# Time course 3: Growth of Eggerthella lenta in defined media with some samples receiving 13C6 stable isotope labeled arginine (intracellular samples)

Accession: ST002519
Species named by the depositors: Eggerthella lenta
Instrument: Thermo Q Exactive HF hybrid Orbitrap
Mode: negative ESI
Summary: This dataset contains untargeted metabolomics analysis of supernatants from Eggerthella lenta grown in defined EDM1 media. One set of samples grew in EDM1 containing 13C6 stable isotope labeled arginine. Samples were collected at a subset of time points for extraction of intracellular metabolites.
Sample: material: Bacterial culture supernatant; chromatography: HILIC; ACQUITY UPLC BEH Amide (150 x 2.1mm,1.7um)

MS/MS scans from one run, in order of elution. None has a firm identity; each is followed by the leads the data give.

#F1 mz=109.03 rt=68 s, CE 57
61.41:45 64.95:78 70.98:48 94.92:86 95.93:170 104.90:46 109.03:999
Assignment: Composition C6H5O2-; not identified further. This scan alone may not settle the call. The spectrum may be mixed.

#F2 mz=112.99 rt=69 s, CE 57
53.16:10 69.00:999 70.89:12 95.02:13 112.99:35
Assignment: Likely Trifluoroacetic acid, O=C(O)C(F)(F)F (C2HF3O2, [M-H]-). Likely class: Carboxylic acids and derivatives. This scan alone may not settle the call. (p = 0.72).
Possible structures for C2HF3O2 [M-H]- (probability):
Trifluoroacetic acid, O=C(O)C(F)(F)F, p=0.72
other, p=0.28

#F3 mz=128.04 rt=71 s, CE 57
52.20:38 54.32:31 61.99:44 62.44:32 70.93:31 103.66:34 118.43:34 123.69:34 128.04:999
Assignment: Composition C5H6NO3-; not identified further. This scan alone may not settle the call.

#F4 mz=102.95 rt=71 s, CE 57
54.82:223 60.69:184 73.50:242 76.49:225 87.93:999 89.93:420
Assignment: Likely inorganic or metal-containing ion. This scan alone may not settle the call. (p = 0.77)

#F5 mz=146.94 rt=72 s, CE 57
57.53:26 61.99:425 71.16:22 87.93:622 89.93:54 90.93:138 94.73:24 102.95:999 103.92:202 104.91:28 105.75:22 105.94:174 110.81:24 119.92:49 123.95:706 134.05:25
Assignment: Likely inorganic or metal-containing ion. This scan alone may not settle the call. (p = 0.77)

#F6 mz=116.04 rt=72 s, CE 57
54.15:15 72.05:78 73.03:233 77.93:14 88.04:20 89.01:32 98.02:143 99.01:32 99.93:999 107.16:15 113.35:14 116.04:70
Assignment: Composition C4H6NO3-; not identified further. This scan alone may not settle the call.

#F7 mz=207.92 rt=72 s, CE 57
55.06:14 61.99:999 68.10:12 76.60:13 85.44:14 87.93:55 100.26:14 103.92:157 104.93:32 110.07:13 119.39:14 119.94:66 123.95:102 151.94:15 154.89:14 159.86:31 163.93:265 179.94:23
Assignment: Likely inorganic or metal-containing ion. This scan alone may not settle the call. (p = 0.78)

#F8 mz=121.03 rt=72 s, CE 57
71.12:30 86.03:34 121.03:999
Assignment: Composition C7H5O2-; not identified further. This scan alone may not settle the call.

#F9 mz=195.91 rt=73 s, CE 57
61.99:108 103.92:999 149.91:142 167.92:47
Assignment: Likely inorganic or metal-containing ion. This scan alone may not settle the call. (p = 0.78)

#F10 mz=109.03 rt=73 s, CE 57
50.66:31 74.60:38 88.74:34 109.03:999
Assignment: Composition C6H5O2-; not identified further. This scan alone may not settle the call.

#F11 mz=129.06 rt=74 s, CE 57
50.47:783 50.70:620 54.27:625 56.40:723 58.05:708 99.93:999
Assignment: Composition C6H9O3-; not identified further. This scan alone may not settle the call.

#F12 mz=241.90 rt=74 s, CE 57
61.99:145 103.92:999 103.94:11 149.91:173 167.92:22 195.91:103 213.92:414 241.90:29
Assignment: Likely inorganic or metal-containing ion. This scan alone may not settle the call. (p = 0.78)

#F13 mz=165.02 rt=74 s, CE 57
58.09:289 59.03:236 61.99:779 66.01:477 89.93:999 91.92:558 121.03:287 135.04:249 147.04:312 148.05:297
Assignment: Likely inorganic or metal-containing ion. This scan alone may not settle the call. (p = 0.78)

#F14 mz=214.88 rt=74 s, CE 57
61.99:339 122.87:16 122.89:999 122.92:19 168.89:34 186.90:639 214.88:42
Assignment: Likely inorganic or metal-containing ion. This scan alone may not settle the call. (p = 0.78)

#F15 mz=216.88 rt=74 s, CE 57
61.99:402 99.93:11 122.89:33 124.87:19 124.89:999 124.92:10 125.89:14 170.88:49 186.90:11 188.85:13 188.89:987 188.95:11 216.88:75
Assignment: Likely inorganic or metal-containing ion. This scan alone may not settle the call. (p = 0.78)
